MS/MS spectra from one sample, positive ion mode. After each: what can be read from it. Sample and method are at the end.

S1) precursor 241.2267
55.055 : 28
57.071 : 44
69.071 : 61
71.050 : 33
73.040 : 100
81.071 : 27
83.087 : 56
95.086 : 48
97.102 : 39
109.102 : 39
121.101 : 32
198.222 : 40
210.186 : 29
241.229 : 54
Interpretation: Best ion formula, uncertain: C14H29N2O+. Estimated probability 0.76. Eluted at 16.9 min. Collision energy 30.
Annotated peaks: 241.229 C14H29N2O+ precursor | 210.186 C13H24NO+ | 198.222 C13H28N+ | 121.101 C9H13+ | 109.102 C8H13+ | 97.102 C7H13+ | 95.086 C7H11+ | 83.087 C6H11+ | 81.071 C6H9+ | 73.040 C2H5N2O+ | 71.050 C4H7O+ | 69.071 C5H9+ | 57.071 C4H9+ | 55.055 C4H7+

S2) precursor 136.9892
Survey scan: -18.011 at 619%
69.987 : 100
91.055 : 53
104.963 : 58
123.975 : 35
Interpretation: Likely inorganic or metal-containing ion. Estimated probability 0.65. Eluted at 16.9 min. Collision energy 30.

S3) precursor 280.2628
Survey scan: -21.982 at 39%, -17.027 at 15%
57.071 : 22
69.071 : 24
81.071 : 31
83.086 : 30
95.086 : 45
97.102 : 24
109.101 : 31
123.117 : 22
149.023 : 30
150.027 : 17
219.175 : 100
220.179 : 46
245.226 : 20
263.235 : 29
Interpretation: Ion formula C18H34NO+; adduct and structure open. Likely class: Fatty Acyls. Estimated probability 1.00. Eluted at 17.5 min. Collision energy 30.
Annotated peaks: 123.117 C9H15+ | 109.101 C8H13+ | 97.102 C7H13+ | 95.086 C7H11+ | 83.086 C6H11+ | 81.071 C6H9+ | 69.071 C5H9+ | 57.071 C4H9+

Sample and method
Sample origin: Homo sapiens
MS platform: Agilent 6545 QTOF
Preparation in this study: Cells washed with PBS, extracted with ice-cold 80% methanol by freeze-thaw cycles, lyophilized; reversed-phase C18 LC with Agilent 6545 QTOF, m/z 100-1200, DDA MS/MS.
Material: breast cancer cells
Strain: MDA-MB-231
Extract: 80% methanol
Genotype: KDM2B knockdown (shKDM2B)
Sample: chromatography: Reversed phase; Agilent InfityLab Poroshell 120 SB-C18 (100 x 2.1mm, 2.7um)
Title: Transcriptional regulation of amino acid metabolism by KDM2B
